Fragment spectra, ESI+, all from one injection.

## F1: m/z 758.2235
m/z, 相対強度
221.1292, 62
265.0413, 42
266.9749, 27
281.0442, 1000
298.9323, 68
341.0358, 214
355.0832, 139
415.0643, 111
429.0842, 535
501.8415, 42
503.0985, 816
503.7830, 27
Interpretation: Likely siloxane background ion. This scan alone may not settle the call. Retention time: 1379 s.

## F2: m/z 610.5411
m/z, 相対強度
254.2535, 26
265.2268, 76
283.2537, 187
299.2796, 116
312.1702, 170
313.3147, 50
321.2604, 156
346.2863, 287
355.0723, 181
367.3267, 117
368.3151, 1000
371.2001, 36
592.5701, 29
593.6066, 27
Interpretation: Ion formula C37H72NO5+; adduct and structure open. This scan alone may not settle the call. Retention time: 1379 s.

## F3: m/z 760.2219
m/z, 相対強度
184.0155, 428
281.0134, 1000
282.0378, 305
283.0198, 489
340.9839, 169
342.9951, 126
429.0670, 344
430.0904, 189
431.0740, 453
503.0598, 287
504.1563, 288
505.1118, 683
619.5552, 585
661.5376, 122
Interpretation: Likely siloxane background ion. This scan alone may not settle the call. Retention time: 1380 s.

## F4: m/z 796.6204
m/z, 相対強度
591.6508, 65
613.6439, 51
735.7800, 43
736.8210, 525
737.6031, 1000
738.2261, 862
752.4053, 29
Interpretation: Ion formula probably C44H88NNaO7P+. This scan alone may not settle the call. Some main peaks are unassigned, so the spectrum may be mixed. Retention time: 1381 s.

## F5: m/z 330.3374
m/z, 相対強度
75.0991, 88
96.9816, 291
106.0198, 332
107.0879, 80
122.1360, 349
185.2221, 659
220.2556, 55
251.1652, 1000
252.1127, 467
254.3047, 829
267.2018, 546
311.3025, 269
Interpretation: Ion formula probably C20H44NO2+. Some main peaks are unassigned, so the spectrum may be mixed. Retention time: 1382 s.

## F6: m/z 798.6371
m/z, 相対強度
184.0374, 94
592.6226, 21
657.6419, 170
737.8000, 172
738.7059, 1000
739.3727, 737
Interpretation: Ion formula probably C46H89NO7P+. This scan alone may not settle the call. Some main peaks are unassigned, so the spectrum may be mixed. Retention time: 1388 s.

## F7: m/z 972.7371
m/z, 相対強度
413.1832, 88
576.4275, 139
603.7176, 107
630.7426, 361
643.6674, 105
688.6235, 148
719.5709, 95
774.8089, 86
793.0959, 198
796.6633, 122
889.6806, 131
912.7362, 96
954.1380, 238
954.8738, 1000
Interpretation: Ion formula probably C54H102NO13+. This scan alone may not settle the call. Retention time: 1393 s.

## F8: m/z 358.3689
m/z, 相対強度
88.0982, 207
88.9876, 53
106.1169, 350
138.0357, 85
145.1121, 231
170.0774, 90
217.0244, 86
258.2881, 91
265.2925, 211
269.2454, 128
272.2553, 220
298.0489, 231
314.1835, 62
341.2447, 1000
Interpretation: Ion formula probably C22H48NO2+. This scan alone may not settle the call. Retention time: 1394 s.

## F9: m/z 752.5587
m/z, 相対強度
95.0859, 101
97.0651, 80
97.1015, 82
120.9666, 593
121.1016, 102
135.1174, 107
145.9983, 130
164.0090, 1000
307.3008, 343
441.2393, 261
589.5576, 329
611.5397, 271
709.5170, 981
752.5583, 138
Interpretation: C41H80NNaO7P+; most likely C41H80NO7P as [M+Na]+. No structure assigned. This scan alone may not settle the call. Retention time: 1394 s.
Peak formulas, by exact mass: 95.0859 = C7H11+; 97.0651 = C6H9O+; 97.1015 = C7H13+; 121.1016 = C9H13+; 135.1174 = C10H15+; 145.9983 = C2H6NNaO3P+; 164.0090 = C2H8NNaO4P+; 307.3008 = C21H39O+; 441.2393 = C21H39NaO6P+; 589.5576 = C39H73O3+; 611.5397 = C39H72NaO3+; 709.5170 = C39H75NaO7P+ loss of C2H5N; 752.5583 = C41H80NNaO7P+ precursor

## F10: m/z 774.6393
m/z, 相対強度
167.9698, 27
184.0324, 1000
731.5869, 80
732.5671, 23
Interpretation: Probably PC O-36:1, C44H88NO7P, as [M+H]+. This scan alone may not settle the call. Retention time: 1395 s.

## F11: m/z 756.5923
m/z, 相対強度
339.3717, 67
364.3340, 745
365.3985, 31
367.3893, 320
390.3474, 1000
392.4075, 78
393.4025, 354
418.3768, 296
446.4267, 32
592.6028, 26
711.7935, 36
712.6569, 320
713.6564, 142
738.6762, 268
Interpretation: Ion formula probably C43H83NO7P+. This scan alone may not settle the call. Retention time: 1396 s.

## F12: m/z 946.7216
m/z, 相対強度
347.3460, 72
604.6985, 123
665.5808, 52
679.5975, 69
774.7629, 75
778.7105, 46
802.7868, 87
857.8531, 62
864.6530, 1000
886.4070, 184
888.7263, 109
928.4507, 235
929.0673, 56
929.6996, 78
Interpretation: Ion formula probably C52H100NO13+. This scan alone may not settle the call. Retention time: 1397 s.

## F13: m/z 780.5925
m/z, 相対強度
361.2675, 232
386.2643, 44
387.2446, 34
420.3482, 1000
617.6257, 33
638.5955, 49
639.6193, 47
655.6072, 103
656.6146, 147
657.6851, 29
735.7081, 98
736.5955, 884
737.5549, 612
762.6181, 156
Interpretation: Ion formula probably C45H83NO7P+. This scan alone may not settle the call. Retention time: 1397 s.

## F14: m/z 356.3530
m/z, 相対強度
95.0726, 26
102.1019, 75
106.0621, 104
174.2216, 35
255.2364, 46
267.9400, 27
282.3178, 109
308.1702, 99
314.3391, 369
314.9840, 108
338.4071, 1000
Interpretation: Ion formula probably C22H46NO2+. Some main peaks are unassigned, so the spectrum may be mixed. Retention time: 1399 s.

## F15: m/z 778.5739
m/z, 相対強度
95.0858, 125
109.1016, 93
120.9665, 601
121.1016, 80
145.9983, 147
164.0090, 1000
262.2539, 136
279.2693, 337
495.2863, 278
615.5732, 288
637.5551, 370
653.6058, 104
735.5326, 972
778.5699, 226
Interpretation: C43H82NNaO7P+; most likely C43H82NO7P as [M+Na]+. No structure assigned. Likely class: Glycerophospholipids. Retention time: 1399 s.
Peak formulas, by exact mass: 95.0858 = C7H11+; 109.1016 = C8H13+; 121.1016 = C9H13+; 145.9983 = C2H6NNaO3P+; 164.0090 = C2H8NNaO4P+; 262.2539 = C18H32N+; 279.2693 = C19H35O+; 495.2863 = C25H45NaO6P+; 615.5732 = C41H75O3+; 735.5326 = C41H77NaO7P+ loss of C2H5N; 778.5699 = C43H82NNaO7P+ precursor

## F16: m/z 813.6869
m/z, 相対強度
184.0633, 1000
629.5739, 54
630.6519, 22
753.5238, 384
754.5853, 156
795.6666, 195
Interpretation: C47H94N2O6P+; most likely C47H93N2O6P as [M+H]+. No structure assigned. This scan alone may not settle the call. Retention time: 1401 s.
Peak formulas, by exact mass: 184.0633 = C11H8N2O+•

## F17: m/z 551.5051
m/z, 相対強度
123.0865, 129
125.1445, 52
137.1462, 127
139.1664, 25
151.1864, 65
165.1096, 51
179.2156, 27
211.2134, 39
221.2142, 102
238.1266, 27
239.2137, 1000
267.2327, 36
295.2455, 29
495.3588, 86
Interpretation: Ion formula C35H67O4+; adduct and structure open. This scan alone may not settle the call. Retention time: 1401 s.

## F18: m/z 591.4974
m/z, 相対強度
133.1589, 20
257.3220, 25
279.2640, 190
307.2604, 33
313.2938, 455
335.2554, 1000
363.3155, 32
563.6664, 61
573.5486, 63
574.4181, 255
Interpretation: Ion formula C35H68NaO5+; adduct and structure open. This ion alone may not settle the call. Retention time: 1403 s.

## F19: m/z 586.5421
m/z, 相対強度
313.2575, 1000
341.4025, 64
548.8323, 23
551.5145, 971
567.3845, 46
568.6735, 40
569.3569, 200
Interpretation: Ion formula probably C35H72NO5+. This scan alone may not settle the call. Some main peaks are unassigned, so the spectrum may be mixed. Retention time: 1403 s.

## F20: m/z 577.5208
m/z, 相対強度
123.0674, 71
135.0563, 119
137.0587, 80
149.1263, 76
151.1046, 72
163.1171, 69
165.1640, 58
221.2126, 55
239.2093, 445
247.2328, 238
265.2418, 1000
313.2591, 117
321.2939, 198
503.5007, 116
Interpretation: Ion formula C37H69O4+; adduct and structure open. This scan alone may not settle the call. Some main peaks are unassigned, so the spectrum may be mixed. Retention time: 1404 s.

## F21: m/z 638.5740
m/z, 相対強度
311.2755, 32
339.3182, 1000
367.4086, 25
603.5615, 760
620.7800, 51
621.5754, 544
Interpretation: Ion formula probably C39H76NO5+. This scan alone may not settle the call. Some main peaks are unassigned, so the spectrum may be mixed. Retention time: 1411 s.

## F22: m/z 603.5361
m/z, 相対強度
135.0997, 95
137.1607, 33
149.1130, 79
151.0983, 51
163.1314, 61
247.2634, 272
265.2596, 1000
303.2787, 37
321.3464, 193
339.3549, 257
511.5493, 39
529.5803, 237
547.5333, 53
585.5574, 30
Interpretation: Ion formula probably C39H71O4+. Some main peaks are unassigned, so the spectrum may be mixed. Retention time: 1413 s.

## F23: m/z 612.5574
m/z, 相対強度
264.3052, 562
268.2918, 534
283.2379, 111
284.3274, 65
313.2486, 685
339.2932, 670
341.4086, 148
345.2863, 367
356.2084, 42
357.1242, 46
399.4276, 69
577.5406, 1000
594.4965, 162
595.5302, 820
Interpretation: Ion formula probably C37H74NO5+. Retention time: 1415 s.

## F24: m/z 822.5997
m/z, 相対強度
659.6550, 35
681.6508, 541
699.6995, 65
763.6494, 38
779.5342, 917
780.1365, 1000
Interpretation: Ion formula probably C45H86NNaO8P+. This scan alone may not settle the call. Some main peaks are unassigned, so the spectrum may be mixed. Retention time: 1415 s.

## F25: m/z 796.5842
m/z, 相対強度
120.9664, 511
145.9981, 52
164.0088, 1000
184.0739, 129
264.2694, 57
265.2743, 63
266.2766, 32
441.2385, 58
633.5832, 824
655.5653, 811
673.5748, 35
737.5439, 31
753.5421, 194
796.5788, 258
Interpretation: Ion formula probably C43H84NNaO8P+. Retention time: 1417 s.
Peak formulas, by exact mass: 145.9981 = C2H6NNaO3P+; 164.0088 = C2H8NNaO4P+; 264.2694 = C18H34N+; 441.2385 = C21H39NaO6P+; 633.5832 = C41H77O4+; 655.5653 = C41H76NaO4+; 753.5421 = C41H79NaO8P+ loss of C2H5N; 796.5788 = C43H84NNaO8P+ precursor

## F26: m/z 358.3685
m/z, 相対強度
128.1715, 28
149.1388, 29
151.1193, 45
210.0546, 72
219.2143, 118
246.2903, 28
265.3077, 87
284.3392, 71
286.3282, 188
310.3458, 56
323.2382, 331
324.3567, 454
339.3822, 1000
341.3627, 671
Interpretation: Ion formula C22H48NO2+; adduct and structure open. This scan alone may not settle the call. Some main peaks are unassigned, so the spectrum may be mixed. Retention time: 1418 s.

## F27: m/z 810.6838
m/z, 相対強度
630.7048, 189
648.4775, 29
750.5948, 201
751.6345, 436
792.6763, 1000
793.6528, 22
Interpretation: Ion formula probably C48H92NO8+. Retention time: 1419 s.

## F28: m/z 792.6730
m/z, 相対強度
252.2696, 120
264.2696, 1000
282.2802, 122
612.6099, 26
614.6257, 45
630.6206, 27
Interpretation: Probably HexCer 42:2;O2, C48H91NO8, as [M+H-H2O]+. Retention time: 1419 s.
Peak formulas, by exact mass: 252.2696 = C17H34N+; 264.2696 = C18H34N+; 282.2802 = C18H36NO+; 614.6257 = C42H80NO+

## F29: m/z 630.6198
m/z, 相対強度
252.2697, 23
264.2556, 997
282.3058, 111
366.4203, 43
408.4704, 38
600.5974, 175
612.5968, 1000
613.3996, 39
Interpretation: Ion formula probably C42H80NO2+. This scan alone may not settle the call. Some main peaks are unassigned, so the spectrum may be mixed. Retention time: 1422 s.

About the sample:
Source: Homo sapiens
Instrument: LTQ Orbitrap Velos
Preparation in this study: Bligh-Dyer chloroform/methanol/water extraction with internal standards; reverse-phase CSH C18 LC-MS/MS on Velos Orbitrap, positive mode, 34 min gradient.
Sample metadata: time: 48 h; material: cells; strain: HEK293T; treatment: viral protein NSP2 plasmid
Dataset: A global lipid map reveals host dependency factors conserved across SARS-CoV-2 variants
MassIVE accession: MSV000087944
